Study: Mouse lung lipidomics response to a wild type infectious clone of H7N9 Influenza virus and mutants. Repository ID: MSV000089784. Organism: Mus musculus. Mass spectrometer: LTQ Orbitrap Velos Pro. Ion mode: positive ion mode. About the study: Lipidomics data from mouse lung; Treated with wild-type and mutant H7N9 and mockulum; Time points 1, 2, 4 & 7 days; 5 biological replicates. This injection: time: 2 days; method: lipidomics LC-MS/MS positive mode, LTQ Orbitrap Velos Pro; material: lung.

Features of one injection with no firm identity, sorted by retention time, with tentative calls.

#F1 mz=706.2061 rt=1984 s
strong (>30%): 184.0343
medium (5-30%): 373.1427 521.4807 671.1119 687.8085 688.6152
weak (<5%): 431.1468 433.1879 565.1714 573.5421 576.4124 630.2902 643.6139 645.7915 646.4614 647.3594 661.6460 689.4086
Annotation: Formula candidates: C40H36NO9S+ 0.17.

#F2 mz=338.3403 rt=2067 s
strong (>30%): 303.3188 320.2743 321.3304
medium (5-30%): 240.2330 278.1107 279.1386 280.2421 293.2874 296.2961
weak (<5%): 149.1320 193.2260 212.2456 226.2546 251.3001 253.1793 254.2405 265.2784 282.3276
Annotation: Best ion formula, uncertain: C22H44NO+. A better scan would help confirm this. Some main peaks are unassigned, so the spectrum may be mixed.

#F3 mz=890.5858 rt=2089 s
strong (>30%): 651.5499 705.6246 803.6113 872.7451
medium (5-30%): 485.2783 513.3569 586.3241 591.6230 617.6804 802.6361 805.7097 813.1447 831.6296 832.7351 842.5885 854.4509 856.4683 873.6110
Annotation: Best ion formula, uncertain: C50H85NO10P+.

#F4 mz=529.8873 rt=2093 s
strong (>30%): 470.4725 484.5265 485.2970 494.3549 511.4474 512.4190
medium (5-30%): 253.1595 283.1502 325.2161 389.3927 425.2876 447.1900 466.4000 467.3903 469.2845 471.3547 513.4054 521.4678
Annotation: Reads as inorganic or metal-containing ion. A better scan would help confirm this.

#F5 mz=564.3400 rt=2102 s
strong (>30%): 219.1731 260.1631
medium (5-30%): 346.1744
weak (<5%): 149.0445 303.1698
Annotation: Formula candidates: C31H51NO6P+ 0.30; C33H46N3O5+ 0.10.

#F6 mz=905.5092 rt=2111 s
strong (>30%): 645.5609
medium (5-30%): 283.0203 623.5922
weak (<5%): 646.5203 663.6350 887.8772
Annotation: Composition C47H79NaO13P+; not identified further. A better scan would help confirm this.

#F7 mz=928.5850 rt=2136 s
strong (>30%): 286.9968 623.5708 [C43H75O2+]
medium (5-30%): 288.0137 664.5049 [C39H71NO5P+] 928.5740
weak (<5%): 305.0722 313.3124 624.2990 671.3596 672.4066 686.6847 743.6941 766.5543 841.7577 883.5811 884.7902 910.6471
Annotation: Best ion formula, uncertain: C49H87NO13P+.

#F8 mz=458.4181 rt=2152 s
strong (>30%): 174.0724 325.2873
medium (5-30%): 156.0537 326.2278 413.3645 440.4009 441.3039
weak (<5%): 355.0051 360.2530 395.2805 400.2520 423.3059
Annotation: Composition C27H56NO4+; not identified further. A better scan would help confirm this. Some main peaks are unassigned, so the spectrum may be mixed.

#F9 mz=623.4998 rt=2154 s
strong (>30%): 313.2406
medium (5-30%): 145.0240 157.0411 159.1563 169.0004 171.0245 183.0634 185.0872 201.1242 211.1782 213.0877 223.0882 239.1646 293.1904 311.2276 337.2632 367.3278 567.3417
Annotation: Composition C41H67O4+; not identified further. A better scan would help confirm this. Some main peaks are unassigned, so the spectrum may be mixed.

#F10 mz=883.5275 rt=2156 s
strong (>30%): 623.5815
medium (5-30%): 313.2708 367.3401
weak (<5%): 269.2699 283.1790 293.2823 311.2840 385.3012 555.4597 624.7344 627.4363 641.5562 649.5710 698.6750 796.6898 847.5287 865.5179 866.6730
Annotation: Composition C47H80O13P+; not identified further. A better scan would help confirm this.

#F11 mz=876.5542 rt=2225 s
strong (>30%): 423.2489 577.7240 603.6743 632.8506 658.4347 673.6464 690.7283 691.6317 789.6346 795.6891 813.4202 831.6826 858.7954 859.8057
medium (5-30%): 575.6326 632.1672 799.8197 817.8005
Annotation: Best ion formula, uncertain: C45H83NO13P+. Some main peaks are unassigned, so the spectrum may be mixed.

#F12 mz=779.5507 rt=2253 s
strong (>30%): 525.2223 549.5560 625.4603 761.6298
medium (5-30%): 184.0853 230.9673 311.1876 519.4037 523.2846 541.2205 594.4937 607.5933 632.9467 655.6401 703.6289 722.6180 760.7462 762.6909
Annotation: Best ion formula, uncertain: C40H80N2O10P+. Some main peaks are unassigned, so the spectrum may be mixed.

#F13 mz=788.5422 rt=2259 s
strong (>30%): 603.5699 [C40H75O3+]
medium (5-30%): 183.9882 647.6161 770.5546
weak (<5%): 524.4885 604.4628 616.4366 631.3596 687.5802 690.6687 714.5264 728.6705 729.6132 771.6471
Annotation: Best ion formula, uncertain: C42H79NO10P+. A better scan would help confirm this.

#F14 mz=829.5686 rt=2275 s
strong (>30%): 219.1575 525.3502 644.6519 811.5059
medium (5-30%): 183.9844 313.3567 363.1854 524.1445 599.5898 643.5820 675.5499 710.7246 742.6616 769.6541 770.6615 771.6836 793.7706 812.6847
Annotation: Best ion formula, uncertain: C44H82N2O10P+. A better scan would help confirm this.

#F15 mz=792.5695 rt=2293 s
strong (>30%): 198.9732 575.5005 [C37H67O4+]
medium (5-30%): 95.0852 [C7H11+] 109.1008 [C8H13+] 184.0724 [C5H15NO4P+] 263.2354 [C18H31O+] 313.2722 [C19H37O3+] 337.2717 [C21H37O3+]
weak (<5%): 97.1010 121.1003 123.1163 135.1159 137.1321 199.9768 216.9834 239.2356 [C16H31O+] 513.2563 535.2375
Annotation: Best ion formula, uncertain: C42H83NO10P+.
